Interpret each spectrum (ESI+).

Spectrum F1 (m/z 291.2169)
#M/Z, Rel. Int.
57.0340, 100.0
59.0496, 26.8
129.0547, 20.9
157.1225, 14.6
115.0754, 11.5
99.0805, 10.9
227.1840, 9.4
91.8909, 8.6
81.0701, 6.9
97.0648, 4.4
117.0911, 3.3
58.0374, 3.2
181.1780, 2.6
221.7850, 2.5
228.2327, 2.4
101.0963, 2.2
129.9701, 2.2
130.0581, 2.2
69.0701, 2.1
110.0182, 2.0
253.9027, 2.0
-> Ion C15H31O5+, likely [M+H]+ of C15H30O5; structure open. Observed at 3.6 min.
Annotated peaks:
  57.0340 = C3H5O+
  59.0496 = C3H7O+
  81.0701 = C6H9+
  97.0648 = C6H9O+
  99.0805 = C6H11O+
  115.0754 = C6H11O2+
  129.0547 = C6H9O3+
  157.1225 = C9H17O2+
Chance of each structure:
  C=CCOCC(C)OCC(C)OCC(C)OCC(C)O as [M+H]+: 34%
  2-[2-[2-(2-prop-2-enoxypropoxy)propoxy]propoxy]propan-1-ol, C=CCOC(C)COC(C)COC(C)COC(C)CO as [M+H]+: 12%
  PPG (5), CC(O)COC(C)COC(C)COC(C)COC(C)CO as [M+H-H2O]+: 7%
  none of these: 47%

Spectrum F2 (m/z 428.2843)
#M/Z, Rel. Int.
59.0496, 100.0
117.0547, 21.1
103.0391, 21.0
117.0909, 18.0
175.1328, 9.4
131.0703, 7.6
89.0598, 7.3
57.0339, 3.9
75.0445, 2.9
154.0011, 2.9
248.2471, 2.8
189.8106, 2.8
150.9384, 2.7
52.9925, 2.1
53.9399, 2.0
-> Ion formula probably C19H42NO9+. This scan alone may not settle the call. Observed at 3.2 min.
Annotated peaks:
  59.0496 = C3H7O+
  89.0598 = C4H9O2+
  103.0391 = C4H7O3+
  117.0547 = C5H9O3+
  117.0909 = C6H13O2+
  131.0703 = C6H11O3+
  175.1328 = C9H19O3+
Chance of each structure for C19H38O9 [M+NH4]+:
  C=CCOCCOCCOCCOCCOCCOCCOCCOCCO: 21%
  CC(C)(C)OC(=O)CCOCCOCCOCCOCCOCCOCCO: 9%
  C=C(C)OCCOCCOCCOCCOCCOCCOCCOCCO: 5%
  none of these: 65%

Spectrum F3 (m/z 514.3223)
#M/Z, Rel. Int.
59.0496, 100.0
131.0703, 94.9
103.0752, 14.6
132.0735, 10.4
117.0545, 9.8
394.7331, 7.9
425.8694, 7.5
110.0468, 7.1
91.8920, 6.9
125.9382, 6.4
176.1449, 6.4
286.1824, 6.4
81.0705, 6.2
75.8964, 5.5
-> Ion C23H48NO11+, likely [M+NH4]+ of C23H44O11; structure open. Observed at 3.7 min.
Annotated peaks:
  59.0496 = C3H7O+
  81.0705 = C6H9+
  103.0752 = C5H11O2+
  117.0545 = C5H9O3+
  131.0703 = C6H11O3+

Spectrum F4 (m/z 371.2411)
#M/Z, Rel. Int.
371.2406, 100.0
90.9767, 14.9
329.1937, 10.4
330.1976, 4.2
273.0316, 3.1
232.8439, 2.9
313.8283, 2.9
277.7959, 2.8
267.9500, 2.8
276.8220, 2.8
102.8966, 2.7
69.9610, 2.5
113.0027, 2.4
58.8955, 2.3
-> Composition C18H36NaO6+; not identified further. Another ion of the same compound would help confirm this. Observed at 4.0 min.

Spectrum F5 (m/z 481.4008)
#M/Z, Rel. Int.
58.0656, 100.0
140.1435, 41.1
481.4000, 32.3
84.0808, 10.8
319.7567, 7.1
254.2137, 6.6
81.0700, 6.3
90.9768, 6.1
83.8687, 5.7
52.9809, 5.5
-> [M+H]+ of C28H52N2O4, probably Bis(2,2,6,6-tetramethyl-4-piperidyl)sebacate, CC1(C)CC(OC(=O)CCCCCCCCC(=O)OC2CC(C)(C)NC(C)(C)C2)CC(C)(C)N1. Likely class: Fatty Acyls. Observed at 3.1 min.
Annotated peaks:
  58.0656 = C3H8N+
  81.0700 = C6H9+
  84.0808 = C5H10N+ tetrahydropyridinium (piperidine type)
  140.1435 = C9H18N+ from *C1CC(C)(C)NC(C)(C)C1
  481.4000 = C28H53N2O4+ (precursor)
Chance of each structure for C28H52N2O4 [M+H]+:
  Bis(2,2,6,6-tetramethyl-4-piperidyl)sebacate, CC1(C)CC(OC(=O)CCCCCCCCC(=O)OC2CC(C)(C)NC(C)(C)C2)CC(C)(C)N1: 76%
  none of these: 24%

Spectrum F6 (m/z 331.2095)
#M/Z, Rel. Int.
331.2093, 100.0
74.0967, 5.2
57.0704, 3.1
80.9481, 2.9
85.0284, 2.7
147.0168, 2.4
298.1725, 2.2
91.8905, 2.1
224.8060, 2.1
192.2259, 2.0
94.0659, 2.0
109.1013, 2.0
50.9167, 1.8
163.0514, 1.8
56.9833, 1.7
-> Composition C15H32NaO6+; not identified further. Another ion of the same compound would help confirm this. Observed at 2.8 min.

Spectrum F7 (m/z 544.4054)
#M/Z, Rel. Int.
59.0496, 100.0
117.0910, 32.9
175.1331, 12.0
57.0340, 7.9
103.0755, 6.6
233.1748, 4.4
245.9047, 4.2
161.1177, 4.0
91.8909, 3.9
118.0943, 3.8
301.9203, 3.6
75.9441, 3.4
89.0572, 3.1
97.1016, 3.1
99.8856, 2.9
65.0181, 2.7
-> Ion C26H58NO10+, likely [M+NH4]+ of C26H54O10; structure open. Likely class: Organooxygen compounds. Observed at 3.8 min.
Annotated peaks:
  57.0340 = C3H5O+
  59.0496 = C3H7O+
  103.0755 = C5H11O2+
  117.0910 = C6H13O2+
  175.1331 = C9H19O3+
  233.1748 = C12H25O4+
Chance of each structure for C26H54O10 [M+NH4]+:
  CC(O)COC(C)COC(C)COC(C)COC(C)COC(C)COC(C)COC(C)COCCO (in silico): 13%
  CC(CO)OCC(C)OCC(C)OCC(C)OCC(C)OCC(C)OCC(C)OCC(C)OCCO (in silico): 7%
  none of these: 80%

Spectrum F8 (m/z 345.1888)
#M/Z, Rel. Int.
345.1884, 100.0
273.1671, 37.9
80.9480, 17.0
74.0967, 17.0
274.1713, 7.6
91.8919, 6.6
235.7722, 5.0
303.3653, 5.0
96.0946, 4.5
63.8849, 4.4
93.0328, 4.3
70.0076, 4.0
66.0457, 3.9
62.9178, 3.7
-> Ion formula probably C15H30NaO7+. This scan alone may not settle the call. Observed at 2.9 min.

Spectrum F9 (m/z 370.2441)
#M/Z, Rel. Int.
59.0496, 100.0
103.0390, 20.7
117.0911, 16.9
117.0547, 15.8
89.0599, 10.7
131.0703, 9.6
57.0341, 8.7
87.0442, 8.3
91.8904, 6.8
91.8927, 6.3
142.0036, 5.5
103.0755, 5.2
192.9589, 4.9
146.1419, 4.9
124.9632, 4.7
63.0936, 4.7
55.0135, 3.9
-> Ion C16H36NO8+, likely [M+NH4]+ of C16H32O8; structure open. Likely class: Carboxylic acids and derivatives. Observed at 2.9 min.
Annotated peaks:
  57.0341 = C3H5O+
  59.0496 = C3H7O+
  87.0442 = C4H7O2+
  89.0599 = C4H9O2+
  103.0390 = C4H7O3+
  103.0755 = C5H11O2+
  117.0547 = C5H9O3+
  117.0911 = C6H13O2+
  131.0703 = C6H11O3+
Chance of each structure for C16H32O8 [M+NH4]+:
  CC(C)(C)OC(=O)COCCOCCOCCOCCOCCO: 19%
  none of these: 81%

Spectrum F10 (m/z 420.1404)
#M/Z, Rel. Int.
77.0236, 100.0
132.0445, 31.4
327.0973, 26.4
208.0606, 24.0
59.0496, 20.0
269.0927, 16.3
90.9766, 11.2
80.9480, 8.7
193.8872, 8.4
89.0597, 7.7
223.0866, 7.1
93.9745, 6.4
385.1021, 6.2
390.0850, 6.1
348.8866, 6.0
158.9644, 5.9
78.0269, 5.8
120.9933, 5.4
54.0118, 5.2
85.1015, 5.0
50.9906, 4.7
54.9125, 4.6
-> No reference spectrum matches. Ranked ion formulas (unconfirmed): C19H22N3O8+, score 0.48. By mass alone: 89.0597 C4H9O2+, 85.1015 C6H13+, 77.0236 C2H5O3+, 59.0496 C3H7O+. Observed at 3.5 min.

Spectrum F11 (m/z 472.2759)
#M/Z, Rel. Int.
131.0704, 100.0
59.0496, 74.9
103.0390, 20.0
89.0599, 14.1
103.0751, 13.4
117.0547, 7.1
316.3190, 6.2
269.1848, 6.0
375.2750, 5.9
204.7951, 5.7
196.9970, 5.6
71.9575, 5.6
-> Tentatively CCOC(=O)COCCOCCOCCOCCOCCOCCOCC(=O)OCC (C20H38O11, [M+NH4]+). Likely class: Carboxylic acids and derivatives. Observed at 3.1 min.
Annotated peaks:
  59.0496 = C3H7O+
  89.0599 = C4H9O2+
  103.0390 = C4H7O3+
  103.0751 = C5H11O2+
  117.0547 = C5H9O3+
  131.0704 = C6H11O3+
Chance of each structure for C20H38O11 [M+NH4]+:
  CCOC(=O)COCCOCCOCCOCCOCCOCCOCC(=O)OCC: 56%
  none of these: 44%

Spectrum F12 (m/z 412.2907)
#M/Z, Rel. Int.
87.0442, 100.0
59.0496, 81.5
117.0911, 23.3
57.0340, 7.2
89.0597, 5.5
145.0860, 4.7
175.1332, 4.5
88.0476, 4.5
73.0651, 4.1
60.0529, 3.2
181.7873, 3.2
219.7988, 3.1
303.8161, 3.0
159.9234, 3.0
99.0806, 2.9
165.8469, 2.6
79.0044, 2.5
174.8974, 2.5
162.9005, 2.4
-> Ion formula probably C19H42NO8+. Observed at 3.8 min.
Annotated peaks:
  57.0340 = C3H5O+
  59.0496 = C3H7O+
  73.0651 = C4H9O+
  87.0442 = C4H7O2+
  89.0597 = C4H9O2+
  117.0911 = C6H13O2+
  145.0860 = C7H13O3+
  175.1332 = C9H19O3+
Chance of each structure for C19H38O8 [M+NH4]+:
  CC(COC(C)COC(C)COC(C)COC(C)COC(C)CO)OC=O (in silico): 10%
  CC(O)COC(C)COC(C)COC(C)COC(C)COC(C)COC=O (in silico): 6%
  none of these: 84%

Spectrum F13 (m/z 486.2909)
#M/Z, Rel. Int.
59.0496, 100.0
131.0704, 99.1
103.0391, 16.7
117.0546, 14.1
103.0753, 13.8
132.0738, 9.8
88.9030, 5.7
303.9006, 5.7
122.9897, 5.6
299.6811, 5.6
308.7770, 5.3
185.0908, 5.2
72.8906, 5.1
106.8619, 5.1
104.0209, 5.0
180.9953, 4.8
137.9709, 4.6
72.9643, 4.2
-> Ion formula probably C21H44NO11+. The call may need more than this one scan. Observed at 3.3 min.
Annotated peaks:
  59.0496 = C3H7O+
  103.0391 = C4H7O3+
  103.0753 = C5H11O2+
  117.0546 = C5H9O3+
  131.0704 = C6H11O3+
Chance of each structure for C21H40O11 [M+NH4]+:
  COC(=O)COCCOCCOCCOCCOCCOCCOCC(=O)OC(C)(C)C: 35%
  CC(C)(C)OC(=O)COCCOCCOCCOCCOCCOCCOCCC(=O)O: 8%
  none of these: 57%

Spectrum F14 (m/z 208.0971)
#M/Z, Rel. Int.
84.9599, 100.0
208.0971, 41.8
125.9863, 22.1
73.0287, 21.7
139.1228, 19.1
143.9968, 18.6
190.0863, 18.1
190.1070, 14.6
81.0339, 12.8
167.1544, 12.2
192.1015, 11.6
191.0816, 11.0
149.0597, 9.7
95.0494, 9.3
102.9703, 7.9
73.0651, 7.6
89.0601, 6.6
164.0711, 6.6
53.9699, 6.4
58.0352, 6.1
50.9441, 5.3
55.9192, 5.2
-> Ion formula probably C11H14NO3+. Another ion of the same compound would help confirm this. Some main peaks are unassigned, so the spectrum may be mixed. Observed at 4.0 min.

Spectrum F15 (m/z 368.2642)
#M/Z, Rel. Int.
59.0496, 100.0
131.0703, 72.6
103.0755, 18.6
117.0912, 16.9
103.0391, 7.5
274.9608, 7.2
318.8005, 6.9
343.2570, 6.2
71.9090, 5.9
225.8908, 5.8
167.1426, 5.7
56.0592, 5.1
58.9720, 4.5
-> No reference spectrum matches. Ranked ion formulas (unconfirmed): C17H38NO7+, score 0.68. Top candidate: [M+NH4]+ of C17H34O7. Under C17H38NO7+: assigned ions: 167.1426 C11H19O+, 131.0703 C6H11O3+, 117.0912 C6H13O2+, 103.0755 C5H11O2+, 103.0391 C4H7O3+, 59.0496 C3H7O+. Observed at 2.9 min.

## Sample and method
Species: Homo sapiens
MS platform: Q Exactive
Material: human milk
Keywords: Human milk, Breastmilk
MassIVE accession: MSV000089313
